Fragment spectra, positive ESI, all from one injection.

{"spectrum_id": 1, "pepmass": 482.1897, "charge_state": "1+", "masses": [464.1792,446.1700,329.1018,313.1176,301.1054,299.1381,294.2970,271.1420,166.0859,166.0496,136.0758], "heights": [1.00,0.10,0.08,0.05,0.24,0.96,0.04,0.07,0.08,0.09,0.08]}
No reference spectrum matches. No confident formula. Neutral losses: H2O to 464.1792. Fragments with one fitting formula: 136.0758 C8H10NO+. Observed at 474 s.

{"spectrum_id": 2, "pepmass": 466.1969, "charge_state": "1+", "masses": [466.1963,313.1173,301.1172,166.0859,138.0910,120.0806,110.0966,67.8895], "heights": [1.00,0.34,0.35,0.88,0.27,0.04,0.06,0.06], "label": ["precursor","C17H17N2O4+ (loss of C8H11NO2)","C16H17N2O4+ (loss of C9H11NO2)","C9H12NO2+","C8H12NO+","C8H10N+","C7H12N+",""]}
Tentative composition C25H28N3O6+. Estimated probability 0.65. Observed at 479 s.

{"spectrum_id": 3, "pepmass": 399.1409, "charge_state": "1+", "masses": [399.1407,380.3000,306.9704,275.0555,204.0751,68.9717], "heights": [1.00,0.05,0.05,0.06,0.33,0.08], "label": ["precursor","","","C14H11O6+ (loss of C6H13NaO)","C10H13NaO3+•",""]}
Tentative composition C20H24NaO7+. Estimated probability 0.68. Observed at 482 s.

{"spectrum_id": 4, "pepmass": 309.0866, "charge_state": "1+", "masses": [309.0862,247.0860], "heights": [0.19,1.00], "label": ["precursor","C16H11N2O+ (loss of CH2O3)"]}
Ion C17H13N2O4+, likely [M+H]+ of C17H12N2O4; structure open. Estimated probability 0.74. Observed at 487 s.

{"spectrum_id": 5, "pepmass": 309.0865, "charge_state": "1+", "masses": [309.0862,291.1941,281.0913,273.1830,263.0807], "heights": [1.00,0.05,0.25,0.02,0.20], "label": ["precursor","","C16H13N2O3+ (loss of CO)","","C16H11N2O2+ (loss of CH2O2)"]}
Likely Flazin, O=C(O)c1cc2c([nH]c3ccccc32)c(-c2ccc(CO)o2)n1 (C17H12N2O4, [M+H]+). Estimated probability 0.72. Observed at 540 s.
Chance of each structure for C17H12N2O4 [M+H]+: Flazin, O=C(O)c1cc2c([nH]c3ccccc32)c(-c2ccc(CO)o2)n1, p=72%; not listed, p=28%

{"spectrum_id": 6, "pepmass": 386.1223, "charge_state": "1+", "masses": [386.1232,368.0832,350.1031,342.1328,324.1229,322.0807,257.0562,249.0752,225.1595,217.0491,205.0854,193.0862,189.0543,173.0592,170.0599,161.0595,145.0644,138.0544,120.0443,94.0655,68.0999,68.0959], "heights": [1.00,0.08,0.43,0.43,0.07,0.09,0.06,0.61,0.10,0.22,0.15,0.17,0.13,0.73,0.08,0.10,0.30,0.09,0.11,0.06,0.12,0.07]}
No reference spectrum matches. Candidate ion formulas, none certain: C20H20NO7+ (score 0.61, explains 71%). The first would be C20H19NO7 as [M+H]+. Under C20H20NO7+: main product ions: 342.1328 C19H20NO5+, 324.1229 C19H18NO4+, 249.0752 C13H13O5+, 217.0491 C12H9O4+, 205.0854 C12H13O3+, 193.0862 C11H13O3+, 189.0543 C11H9O3+, 173.0592 C11H9O2+, 170.0599 C11H8NO+, 161.0595 C10H9O2+, 145.0644 C10H9O+, 138.0544 C7H8NO2+, 120.0443 C7H6NO+, 94.0655 C6H8N+. Neutral losses: CO2 to 342.1328. Observed at 548 s.

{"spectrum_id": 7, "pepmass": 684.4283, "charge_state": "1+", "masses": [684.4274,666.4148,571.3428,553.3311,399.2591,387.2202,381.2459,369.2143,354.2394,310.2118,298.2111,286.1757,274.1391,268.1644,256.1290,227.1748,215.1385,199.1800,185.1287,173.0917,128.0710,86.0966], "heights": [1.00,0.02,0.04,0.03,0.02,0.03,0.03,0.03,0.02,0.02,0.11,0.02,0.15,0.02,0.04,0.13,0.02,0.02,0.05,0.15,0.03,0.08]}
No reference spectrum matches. No confident formula. Fragments with one fitting formula: 173.0917 C7H13N2O3+, 86.0966 C5H12N+. Often a marker: 86.0966 (leucine or isoleucine immonium); isomers are possible. Observed at 559 s.

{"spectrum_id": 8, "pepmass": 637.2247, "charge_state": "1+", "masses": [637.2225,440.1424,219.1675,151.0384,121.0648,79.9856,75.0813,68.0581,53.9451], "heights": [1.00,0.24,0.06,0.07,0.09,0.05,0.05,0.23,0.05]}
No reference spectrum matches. No confident formula. Fragments with one fitting formula: 151.0384 C8H7O3+, 121.0648 C8H9O+. Observed at 565 s.

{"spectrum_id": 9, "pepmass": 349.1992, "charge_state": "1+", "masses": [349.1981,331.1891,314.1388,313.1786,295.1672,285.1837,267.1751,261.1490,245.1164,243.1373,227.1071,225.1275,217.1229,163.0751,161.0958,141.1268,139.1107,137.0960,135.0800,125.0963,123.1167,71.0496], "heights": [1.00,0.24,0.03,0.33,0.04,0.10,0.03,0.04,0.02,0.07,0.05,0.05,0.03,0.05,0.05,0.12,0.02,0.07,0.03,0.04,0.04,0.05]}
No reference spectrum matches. Candidate ion formulas, none certain: C15H30ClN4O3+ (score 0.10, explains 89%). Neutral losses: H2O to 331.1891, 2 H2O to 313.1786, 3 H2O to 295.1672, CH2O2 + H2O to 285.1837. Fragments with one fitting formula: 141.1268 C9H17O+, 137.0960 C9H13O+, 135.0800 C9H11O+, 125.0963 C8H13O+, 123.1167 C9H15+. Observed at 568 s.

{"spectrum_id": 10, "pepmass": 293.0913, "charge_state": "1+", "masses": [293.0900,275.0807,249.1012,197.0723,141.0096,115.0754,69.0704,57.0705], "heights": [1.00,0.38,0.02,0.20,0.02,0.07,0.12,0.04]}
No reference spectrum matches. No confident formula. Neutral losses: H2O to 275.0807. Fragments with one fitting formula: 115.0754 C6H11O2+. Observed at 622 s.

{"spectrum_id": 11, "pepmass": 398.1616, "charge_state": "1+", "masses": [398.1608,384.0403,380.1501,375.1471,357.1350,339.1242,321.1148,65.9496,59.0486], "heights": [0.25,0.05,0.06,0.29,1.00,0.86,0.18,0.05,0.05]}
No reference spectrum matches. No confident formula. Observed at 632 s.

{"spectrum_id": 12, "pepmass": 625.3912, "charge_state": "1+", "masses": [607.3804,589.3694,506.3347,488.1684,393.2483,381.2491,351.0851,322.2118,294.2177,286.1749,215.1394,209.1281,181.1331,86.0968,68.0564], "heights": [0.18,1.00,0.07,0.12,0.31,0.06,0.15,0.62,0.04,0.05,0.05,0.50,0.30,0.28,0.13], "label": ["C30H51N6O7+ (loss of H2O)","C30H49N6O6+ (loss of 2 H2O)","","","","C19H33N4O4+","","C17H28N3O3+","C16H28N3O2+","","C10H19N2O3+","C11H17N2O2+","C10H17N2O+","C5H12N+",""]}
Tentative composition C30H53N6O8+. Estimated probability 0.65. Observed at 632 s.

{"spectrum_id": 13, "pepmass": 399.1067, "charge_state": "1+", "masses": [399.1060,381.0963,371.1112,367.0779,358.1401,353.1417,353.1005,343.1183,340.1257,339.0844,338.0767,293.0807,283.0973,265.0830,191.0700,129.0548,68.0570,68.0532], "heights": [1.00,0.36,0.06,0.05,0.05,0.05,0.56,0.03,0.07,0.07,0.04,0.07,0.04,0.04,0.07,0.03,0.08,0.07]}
Composition C21H19O8+; not identified further. Observed at 632 s.

{"spectrum_id": 14, "pepmass": 340.1537, "charge_state": "1+", "masses": [340.1529,331.1537,322.2472,322.1430,93.9478], "heights": [1.00,0.03,0.08,0.52,0.03], "label": ["precursor","","","C20H20NO3+ (loss of H2O)",""]}
Ion C20H22NO4+, likely [M+H]+ of C20H21NO4; structure open. Estimated probability 0.70. Observed at 633 s.

{"spectrum_id": 15, "pepmass": 165.1270, "charge_state": "1+", "masses": [165.1270,147.1166,147.0801,147.0436,142.9664,141.9793,137.0961,123.1171,123.0801,121.1010,119.0852,109.1012,107.0855,105.0699,95.0855,93.0700,91.0544,81.0701,79.0545,69.0001,68.9968,67.0545], "heights": [1.00,0.46,0.03,0.04,0.15,0.04,0.04,0.05,0.07,0.20,0.12,0.07,0.08,0.07,0.05,0.13,0.09,0.13,0.05,0.03,0.05,0.10], "label": ["precursor","C11H15+ (loss of H2O)","","","","","C9H13O+ (loss of C2H4)","C9H15+ (loss of C2H2O)","C8H11O+ (loss of C3H6)","C9H13+ (loss of C2H4O)","C9H11+ (loss of C2H6O)","C8H13+ (loss of C3H4O)","C8H11+ (loss of C3H6O)","C8H9+ (loss of C3H8O)","C7H11+ (loss of C4H6O)","C7H9+ (loss of C4H8O)","C7H7+ (loss of C4H10O)","C6H9+ (loss of C5H8O)","C6H7+ (loss of C5H10O)","","","C5H7+ (loss of C6H10O)"]}
Ion C11H17O+, likely [M+H]+ of C11H16O; structure open. Likely class: Organooxygen compounds. Estimated probability 0.79. Observed at 646 s.
Chance of each structure for C11H16O [M+H]+: bicyclo[5.3.1]undec-7-en-2-one, O=C1CCCCC2=CCCC1C2, p=10%; not listed, p=90%

{"spectrum_id": 16, "pepmass": 607.3809, "charge_state": "1+", "masses": [607.3823,604.7046,589.3691,579.3896,551.3195,548.6319,506.3284,393.2493,381.2495,322.2119,310.1723,294.2163,286.1756,268.1645,215.1382,209.1281,185.1276,181.1331,119.0462,96.9949,86.0967,57.0525], "heights": [0.30,0.05,0.70,0.07,0.05,0.05,0.09,0.54,0.10,0.83,0.07,0.08,0.11,0.08,0.14,1.00,0.10,0.54,0.04,0.05,0.50,0.05], "label": ["precursor","","C30H49N6O6+ (loss of H2O)","","C26H43N6O7+ (loss of C4H8)","","","C20H33N4O4+","C19H33N4O4+","C17H28N3O3+","C10H24N5O6+","","C13H24N3O4+","C13H22N3O3+","C10H19N2O3+","C11H17N2O2+","C9H17N2O2+","C10H17N2O+","","","C5H12N+",""]}
Tentative composition C30H51N6O7+. Estimated probability 0.68. Observed at 655 s.
Chance of each structure for C30H50N6O7 [M+H]+: fusahexin, CC(C)CC1NC(=O)C(C)NC(=O)C(CC(C)C)NC(=O)C(CC(C)C)NC(=O)C2CCC3OC(C)C(NC1=O)C(=O)N32, p=10%; CCC(C)C1NC(=O)C2CC=CN2C(=O)C(C(C)O)NC(=O)C(CC(C)C)NC(=O)C(C)NC(=O)C(CC(C)C)NC1=O (in silico), p=7%; not listed, p=83%

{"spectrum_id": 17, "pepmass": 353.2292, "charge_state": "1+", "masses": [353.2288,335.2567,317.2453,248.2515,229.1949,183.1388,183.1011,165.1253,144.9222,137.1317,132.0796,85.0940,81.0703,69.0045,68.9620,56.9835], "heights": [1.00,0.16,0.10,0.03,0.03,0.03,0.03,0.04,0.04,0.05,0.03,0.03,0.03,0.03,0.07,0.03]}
Composition C18H34NaO5+; not identified further. Another ion of the same compound would help confirm this. Observed at 678 s.

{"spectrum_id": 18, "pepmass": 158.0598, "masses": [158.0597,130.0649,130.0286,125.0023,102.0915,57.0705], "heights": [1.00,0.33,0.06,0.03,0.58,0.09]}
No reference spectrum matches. No confident formula. Neutral losses: CO to 130.0649, C2H4 to 130.0286. Fragments with one fitting formula: 130.0649 C9H8N+. Often a marker: 130.0649 (indole methylene); isomers are possible. Observed at 691 s.

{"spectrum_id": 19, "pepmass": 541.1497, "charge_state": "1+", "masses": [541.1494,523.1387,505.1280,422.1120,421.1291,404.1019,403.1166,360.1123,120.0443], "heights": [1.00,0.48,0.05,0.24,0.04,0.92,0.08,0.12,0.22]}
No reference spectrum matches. Candidate ion formulas, none certain: C32H21N4O5+ (score 0.16, explains 88%). Neutral losses: H2O to 523.1387. Observed at 705 s.

{"spectrum_id": 20, "pepmass": 607.3804, "charge_state": "1+", "masses": [607.3799,589.3705,579.3851,494.2962,466.3009,449.2758,423.2589,395.2643,393.2467,378.2376,353.2162,336.1910,322.2118,310.1751,282.1805,253.1908,225.1948,209.1285,185.1280,181.1331,157.1339,86.0967], "heights": [1.00,0.39,0.35,0.25,0.10,0.07,0.24,0.12,0.10,0.23,0.08,0.08,0.16,0.44,0.57,0.11,0.17,0.15,0.14,0.18,0.07,0.25], "label": ["precursor","C30H49N6O6+ (loss of H2O)","C29H51N6O6+ (loss of CO)","C24H40N5O6+ (loss of C6H11NO)","C23H40N5O5+ (loss of C7H11NO2)","C23H37N4O5+ (loss of C7H14N2O2)","C21H35N4O5+ (loss of C9H16N2O2)","C20H35N4O4+","","C20H32N3O4+","","C17H26N3O4+","C17H28N3O3+","C15H24N3O4+","C14H24N3O3+","C14H25N2O2+","","C11H17N2O2+","C9H17N2O2+","C10H17N2O+","C8H17N2O+","C5H12N+"]}
Tentatively fusahexin, CC(C)CC1NC(=O)C(C)NC(=O)C(CC(C)C)NC(=O)C(CC(C)C)NC(=O)C2CCC3OC(C)C(NC1=O)C(=O)N32 or a related isomer (C30H50N6O7, [M+H]+). Estimated probability 0.52. Observed at 716 s.
Chance of each structure for C30H50N6O7 [M+H]+: fusahexin, CC(C)CC1NC(=O)C(C)NC(=O)C(CC(C)C)NC(=O)C(CC(C)C)NC(=O)C2CCC3OC(C)C(NC1=O)C(=O)N32, p=39%; not listed, p=61%

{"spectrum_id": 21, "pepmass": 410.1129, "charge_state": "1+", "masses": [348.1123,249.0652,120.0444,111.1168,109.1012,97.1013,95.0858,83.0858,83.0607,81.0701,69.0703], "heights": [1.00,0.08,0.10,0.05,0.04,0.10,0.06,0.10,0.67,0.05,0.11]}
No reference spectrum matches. Candidate ion formulas, none certain: C24H16N3O4+ (score 0.87, explains 79%). The first would be C24H15N3O4 as [M+H]+. Under C24H16N3O4+: peaks explained: 348.1123 C23H14N3O+, 249.0652 C15H9N2O2+, 120.0444 C7H6NO+. Observed at 746 s.

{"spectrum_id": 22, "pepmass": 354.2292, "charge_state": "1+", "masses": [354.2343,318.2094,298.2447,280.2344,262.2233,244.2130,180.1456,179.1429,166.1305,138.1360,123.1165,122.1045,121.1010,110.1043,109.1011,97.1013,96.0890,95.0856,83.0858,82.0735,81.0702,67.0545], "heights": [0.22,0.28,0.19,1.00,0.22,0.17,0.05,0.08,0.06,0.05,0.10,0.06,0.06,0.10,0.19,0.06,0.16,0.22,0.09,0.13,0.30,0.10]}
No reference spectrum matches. No confident formula. Neutral losses: 2 H2O to 318.2094. Fragments with one fitting formula: 123.1165 C9H15+, 121.1010 C9H13+, 109.1011 C8H13+, 97.1013 C7H13+, 95.0856 C7H11+, 83.0858 C6H11+, 81.0702 C6H9+, 67.0545 C5H7+. Observed at 751 s.

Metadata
Source: Solanum caavurana
MS platform: Q Exactive Plus
Preparation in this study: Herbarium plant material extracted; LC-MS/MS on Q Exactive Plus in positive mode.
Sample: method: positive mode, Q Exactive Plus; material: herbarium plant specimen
Title: RFA Herbarium Solanum samples 2018
